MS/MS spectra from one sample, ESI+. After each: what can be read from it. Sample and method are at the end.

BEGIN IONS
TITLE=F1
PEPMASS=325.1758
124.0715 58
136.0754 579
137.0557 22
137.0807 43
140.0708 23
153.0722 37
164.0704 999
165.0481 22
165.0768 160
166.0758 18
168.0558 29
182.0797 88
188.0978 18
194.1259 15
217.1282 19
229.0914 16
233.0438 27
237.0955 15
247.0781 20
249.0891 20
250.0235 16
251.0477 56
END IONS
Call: Tentative composition C16H25N2O5+. The call may need more than this one scan. Estimated probability 0.66. Eluted at 3.1 min.
Peaks:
136.0754 C8H10NO+
164.0704 C9H10NO2+
182.0797 C9H12NO3+

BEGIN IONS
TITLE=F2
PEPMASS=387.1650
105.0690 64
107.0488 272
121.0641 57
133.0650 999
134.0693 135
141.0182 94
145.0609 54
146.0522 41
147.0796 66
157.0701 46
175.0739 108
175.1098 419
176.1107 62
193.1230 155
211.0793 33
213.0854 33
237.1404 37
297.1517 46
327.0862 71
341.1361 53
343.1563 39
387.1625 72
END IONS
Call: Likely formula C18H26O9 ([M+H]+, ion C18H27O9+). Estimated probability 0.85. Eluted at 2.4 min.
Peaks:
105.0690 C8H9+
107.0488 C7H7O+
121.0641 C8H9O+
133.0650 C9H9O+
141.0182 C6H5O4+
147.0796 C10H11O+
175.0739 C11H11O2+
193.1230 C12H17O2+
387.1625 C18H27O9+ (precursor)

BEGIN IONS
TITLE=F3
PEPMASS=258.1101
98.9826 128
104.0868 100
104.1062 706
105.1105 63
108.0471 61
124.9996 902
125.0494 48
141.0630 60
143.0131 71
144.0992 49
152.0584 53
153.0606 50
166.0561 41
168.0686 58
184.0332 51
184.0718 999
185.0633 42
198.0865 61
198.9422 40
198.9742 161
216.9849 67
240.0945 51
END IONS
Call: Tentative composition C8H21NO6P+. This scan alone may not settle the call. Estimated probability 0.87. Eluted at 0.4 min.
Peaks:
104.1062 C5H14NO+
124.9996 C2H6O4P+
184.0718 C5H15NO4P+ loss of C3H6O2

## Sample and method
Source given for the study: animalia
MS platform: maXis
Preparation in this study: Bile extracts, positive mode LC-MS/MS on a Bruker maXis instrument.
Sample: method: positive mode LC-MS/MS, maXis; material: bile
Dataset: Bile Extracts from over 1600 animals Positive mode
